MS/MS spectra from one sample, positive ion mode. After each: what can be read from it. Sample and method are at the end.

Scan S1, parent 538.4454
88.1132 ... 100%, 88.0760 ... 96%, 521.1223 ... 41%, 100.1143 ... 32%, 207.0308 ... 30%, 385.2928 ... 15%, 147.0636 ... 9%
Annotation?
By mass alone: 88.1132 C5H14N+, 88.0760 C4H10NO+. tR 4.0 min.

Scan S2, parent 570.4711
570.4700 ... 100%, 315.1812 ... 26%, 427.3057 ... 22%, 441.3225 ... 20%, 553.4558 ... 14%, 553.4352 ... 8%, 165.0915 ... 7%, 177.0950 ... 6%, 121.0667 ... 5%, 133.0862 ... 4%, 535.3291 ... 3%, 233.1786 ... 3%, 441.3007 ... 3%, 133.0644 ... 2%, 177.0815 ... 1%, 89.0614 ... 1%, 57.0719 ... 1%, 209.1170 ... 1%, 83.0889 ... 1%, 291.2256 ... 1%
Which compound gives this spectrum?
Formula candidates: C33H64NO6+, score 0.52. If C33H64NO6+: assigned ions: 441.3225 C25H45O6+, 427.3057 C24H43O6+, 315.1812 C16H27O6+, 209.1170 C12H17O3+, 165.0915 C10H13O2+, 133.0644 C9H9O+. tR 4.0 min.

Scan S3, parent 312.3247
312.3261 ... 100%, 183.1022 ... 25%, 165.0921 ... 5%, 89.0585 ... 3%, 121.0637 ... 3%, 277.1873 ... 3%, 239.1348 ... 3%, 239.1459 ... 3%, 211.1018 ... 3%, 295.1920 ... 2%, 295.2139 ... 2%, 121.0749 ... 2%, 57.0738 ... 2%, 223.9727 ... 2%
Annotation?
Best ion formula, uncertain: C20H42NO+. The call may need more than this one scan. tR 3.9 min.

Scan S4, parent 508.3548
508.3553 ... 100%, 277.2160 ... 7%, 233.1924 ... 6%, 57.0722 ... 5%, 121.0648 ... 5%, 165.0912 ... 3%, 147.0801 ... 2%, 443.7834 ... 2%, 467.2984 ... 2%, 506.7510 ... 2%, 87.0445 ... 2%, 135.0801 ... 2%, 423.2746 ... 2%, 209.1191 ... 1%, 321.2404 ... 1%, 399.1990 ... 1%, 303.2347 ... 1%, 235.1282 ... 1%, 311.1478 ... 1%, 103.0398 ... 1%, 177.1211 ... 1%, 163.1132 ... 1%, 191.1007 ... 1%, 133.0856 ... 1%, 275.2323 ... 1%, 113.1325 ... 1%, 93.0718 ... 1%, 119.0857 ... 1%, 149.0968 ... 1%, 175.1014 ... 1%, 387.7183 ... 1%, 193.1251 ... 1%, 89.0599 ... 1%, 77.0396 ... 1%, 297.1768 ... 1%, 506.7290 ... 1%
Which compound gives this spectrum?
By mass alone: 149.0968 C10H13O+, 119.0857 C9H11+, 113.1325 C8H17+, 89.0599 C4H9O2+, 87.0445 C4H7O2+, 77.0396 C6H5+. tR 3.8 min.

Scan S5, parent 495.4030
271.1537 ... 100% [C14H23O5+], 383.2784 ... 67% [C22H39O5+], 383.2617 ... 30%, 495.4055 ... 30% [precursor], 165.0907 ... 17% [C10H13O2+], 121.0678 ... 17%, 413.2567 ... 10%, 383.3028 ... 9%, 227.1311 ... 5%
Best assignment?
Best ion formula, uncertain: C30H55O5+. (p = 0.62). tR 3.8 min.

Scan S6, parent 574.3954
574.3938 ... 100% [precursor], 277.2162 ... 16% [C18H29O2+], 233.1900 ... 13% [C16H25O+], 121.0648 ... 8% [C8H9O+], 57.0727 ... 7%, 165.0905 ... 6% [C10H13O2+], 453.7558 ... 5%, 509.8185 ... 4%, 147.0796 ... 4% [C10H11O+], 133.0858 ... 4% [C6H13O3+], 209.1168 ... 3% [C12H17O3+], 321.2424 ... 3% [C20H33O3+], 177.1123 ... 3% [C8H17O4+], 572.5665 ... 2%, 191.0992 ... 2%, 175.0964 ... 2% [C8H15O4+], 555.3535 ... 2%, 87.0452 ... 2% [C4H7O2+], 511.3253 ... 2% [C28H47O8+ loss of C2H9NO], 131.0700 ... 2% [C6H11O3+], 89.0604 ... 2% [C4H9O2+], 259.2057 ... 2% [C18H27O+], 149.0955 ... 2% [C10H13O+], 135.0807 ... 2% [C9H11O+], 235.1248 ... 1%, 103.0399 ... 1% [C4H7O3+], 303.2323 ... 1% [C20H31O2+], 163.1108 ... 1% [C11H15O+], 279.1521 ... 1%, 374.7481 ... 1%, 467.3021 ... 1%, 352.7331 ... 1%, 113.1327 ... 1% [C8H17+], 330.7217 ... 1%, 399.2014 ... 1%
What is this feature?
Best ion formula, uncertain: C30H56NO9+. (p = 0.65). tR 3.5 min.
Candidates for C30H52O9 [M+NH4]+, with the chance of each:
  0.11 CCCCCCCCc1ccc(OCCOCCOCCOCCOCCOCCOCCC(=O)OC)cc1
  0.07 CCCCCCCCc1ccc(OCCOCCOCCOCCOCCOCCOCCOCC=O)cc1
  0.05 CCCCCCCCCc1ccc(OCCOCCOCCOCCOCCOCCOCCC(=O)O)cc1
  0.05 COC(=O)CCOCCOCCOCCOCCOCCOCCOc1ccc(C(C)(C)CC(C)(C)C)cc1 (in silico)
  0.72 other

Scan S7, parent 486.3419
486.3419 ... 100% [precursor], 277.2165 ... 8% [C18H29O2+], 233.1910 ... 7% [C16H25O+], 121.0655 ... 6% [C8H9O+], 165.0939 ... 3%, 57.0722 ... 3%, 467.3056 ... 3%, 147.0793 ... 2% [C10H11O+], 355.1758 ... 2%, 278.2115 ... 2% [C17H28NO2+], 113.1353 ... 2%, 233.1110 ... 2%, 103.0406 ... 1%, 131.0672 ... 1%, 107.0822 ... 1%, 423.2806 ... 1%, 135.0793 ... 1% [C9H11O+], 251.1287 ... 1% [C14H19O4+], 87.0467 ... 1%, 484.7780 ... 1%, 467.2896 ... 1%, 285.1647 ... 1%, 175.0941 ... 1%, 261.2187 ... 1%, 321.2318 ... 1%, 177.1200 ... 1%, 484.8036 ... 1%, 423.2623 ... 1%, 231.1670 ... 1%, 381.1919 ... 1%, 330.7168 ... 1%, 89.0603 ... 1%, 149.0964 ... 1% [C10H13O+], 117.0654 ... 1%
What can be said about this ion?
Best ion formula, uncertain: C26H48NO7+. This scan alone may not settle the call. (p = 0.86). tR 3.8 min.

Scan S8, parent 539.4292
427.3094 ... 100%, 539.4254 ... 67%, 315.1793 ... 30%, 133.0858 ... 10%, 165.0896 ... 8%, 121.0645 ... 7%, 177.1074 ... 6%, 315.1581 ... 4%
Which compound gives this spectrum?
Ion formula C32H59O6+; adduct and structure open. This ion alone may not settle the call. tR 3.7 min.

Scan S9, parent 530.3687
530.3682 ... 100% [precursor], 277.2150 ... 10% [C18H29O2+], 233.1893 ... 9% [C16H25O+], 57.0726 ... 6%, 121.0646 ... 6% [C8H9O+], 165.0906 ... 4% [C10H13O2+], 409.7299 ... 3%, 465.7922 ... 3%, 147.0795 ... 2% [C10H11O+], 133.0863 ... 2%, 321.2418 ... 2% [C20H33O3+], 528.6804 ... 2%, 209.1177 ... 2% [C12H17O3+], 467.3008 ... 1% [C26H43O7+ loss of C2H9NO], 87.0445 ... 1% [C4H7O2+], 191.1028 ... 1%, 149.0948 ... 1% [C10H13O+], 175.0977 ... 1%, 135.0801 ... 1% [C9H11O+], 511.3303 ... 1%, 177.1157 ... 1%, 131.0703 ... 1% [C6H11O3+], 89.0604 ... 1%, 423.2658 ... 1%, 355.1745 ... 1%, 303.2323 ... 1%, 163.1088 ... 1%, 399.1984 ... 1%, 179.1060 ... 1% [C11H15O2+], 113.1316 ... 1% [C8H17+], 119.0471 ... 1%, 259.2047 ... 1% [C18H27O+], 103.0395 ... 1% [C4H7O3+], 379.2482 ... 1%, 335.2237 ... 1%, 330.7190 ... 1%
What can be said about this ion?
C28H52NO8+; most likely C28H48O8 as [M+NH4]+. No structure assigned. (p = 0.71). tR 3.7 min.

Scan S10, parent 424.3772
183.1010 ... 100% [C10H15O3+], 424.3780 ... 88% [precursor], 295.2270 ... 20% [C18H31O3+], 121.0638 ... 12% [C8H9O+], 165.0918 ... 7% [C10H13O2+], 57.0717 ... 4%
Annotation?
Best ion formula, uncertain: C26H50NO3+. (p = 0.66). tR 4.0 min.

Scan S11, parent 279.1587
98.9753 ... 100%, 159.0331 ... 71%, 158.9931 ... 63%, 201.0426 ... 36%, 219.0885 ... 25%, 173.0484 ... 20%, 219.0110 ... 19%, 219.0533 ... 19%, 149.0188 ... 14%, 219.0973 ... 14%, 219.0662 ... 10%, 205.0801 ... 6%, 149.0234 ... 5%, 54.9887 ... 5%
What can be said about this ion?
Likely calcium adduct ion: CaC10H27N2O4+. (p = 0.73). tR 4.0 min.

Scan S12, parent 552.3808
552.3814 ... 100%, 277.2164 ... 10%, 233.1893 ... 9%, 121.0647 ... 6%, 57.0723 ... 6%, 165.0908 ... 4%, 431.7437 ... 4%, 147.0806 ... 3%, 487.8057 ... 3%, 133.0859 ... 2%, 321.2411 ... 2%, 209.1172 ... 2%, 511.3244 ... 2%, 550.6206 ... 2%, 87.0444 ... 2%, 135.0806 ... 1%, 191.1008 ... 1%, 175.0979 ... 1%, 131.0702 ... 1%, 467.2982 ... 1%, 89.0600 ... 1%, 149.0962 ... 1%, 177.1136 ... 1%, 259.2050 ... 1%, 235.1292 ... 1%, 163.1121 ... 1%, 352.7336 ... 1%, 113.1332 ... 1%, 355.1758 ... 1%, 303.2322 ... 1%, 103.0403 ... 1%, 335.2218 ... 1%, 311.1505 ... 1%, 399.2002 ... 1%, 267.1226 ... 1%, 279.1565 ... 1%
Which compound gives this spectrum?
By mass alone: 113.1332 C8H17+, 89.0600 C4H9O2+, 87.0444 C4H7O2+. tR 3.6 min.

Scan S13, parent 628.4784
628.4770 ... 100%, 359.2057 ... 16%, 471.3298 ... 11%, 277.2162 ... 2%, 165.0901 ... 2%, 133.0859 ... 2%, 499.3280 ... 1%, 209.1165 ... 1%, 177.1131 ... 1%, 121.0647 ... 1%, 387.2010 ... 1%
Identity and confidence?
Formula candidates: C35H66NO8+, score 0.62. If C35H66NO8+: assigned ions: 499.3280 C27H47O8+, 471.3298 C26H47O7+, 387.2010 C19H31O8+, 359.2057 C18H31O7+, 277.2162 C18H29O2+, 209.1165 C12H17O3+, 165.0901 C10H13O2+, 121.0647 C8H9O+. tR 3.9 min.

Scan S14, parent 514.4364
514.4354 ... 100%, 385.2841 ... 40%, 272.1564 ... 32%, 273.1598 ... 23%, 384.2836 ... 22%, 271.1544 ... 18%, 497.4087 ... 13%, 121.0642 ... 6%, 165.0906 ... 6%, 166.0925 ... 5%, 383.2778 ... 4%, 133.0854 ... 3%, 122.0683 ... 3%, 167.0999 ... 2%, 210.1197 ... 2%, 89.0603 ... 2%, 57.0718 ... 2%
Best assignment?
Mass differences fit NH3 to 497.4087. Formula candidates: C32H56N3O2+, score 0.88. If C32H56N3O2+: main product ions: 497.4087 C32H53N2O2+, 385.2841 C24H37N2O2+, 273.1598 C16H21N2O2+, 165.0906 C10H13O2+, 121.0642 C8H9O+. tR 3.8 min.

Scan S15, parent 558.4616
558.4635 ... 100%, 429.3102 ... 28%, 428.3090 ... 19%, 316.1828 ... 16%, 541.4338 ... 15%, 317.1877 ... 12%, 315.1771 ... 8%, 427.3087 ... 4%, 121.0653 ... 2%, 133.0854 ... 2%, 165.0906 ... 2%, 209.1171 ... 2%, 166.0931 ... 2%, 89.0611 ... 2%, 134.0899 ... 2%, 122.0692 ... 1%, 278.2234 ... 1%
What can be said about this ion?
Best ion formula, uncertain: C32H62NO6+. What was isolated is the M+2 isotope of that ion. tR 3.6 min.

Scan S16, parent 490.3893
490.3871 ... 100% [precursor], 100.1128 ... 57% [C6H14N+], 473.3236 ... 15%, 83.0862 ... 7% [C6H11+], 55.0582 ... 5%, 361.2030 ... 4%, 473.3469 ... 2%
Which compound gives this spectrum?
C30H52NO4+; most likely C30H51NO4 as [M+H]+. No structure assigned. Class: Steroids and steroid derivatives. (p = 0.77). tR 4.1 min.

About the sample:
Species: Rattus norvegicus
Study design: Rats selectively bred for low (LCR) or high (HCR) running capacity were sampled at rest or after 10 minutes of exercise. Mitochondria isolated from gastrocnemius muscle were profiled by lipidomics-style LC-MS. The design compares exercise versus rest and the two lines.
Method: positive mode
Strain: high capacity runner (HCR)
Treatment: rest (no exercise)
Material: isolated skeletal muscle mitochondria (gastrocnemius)
Project: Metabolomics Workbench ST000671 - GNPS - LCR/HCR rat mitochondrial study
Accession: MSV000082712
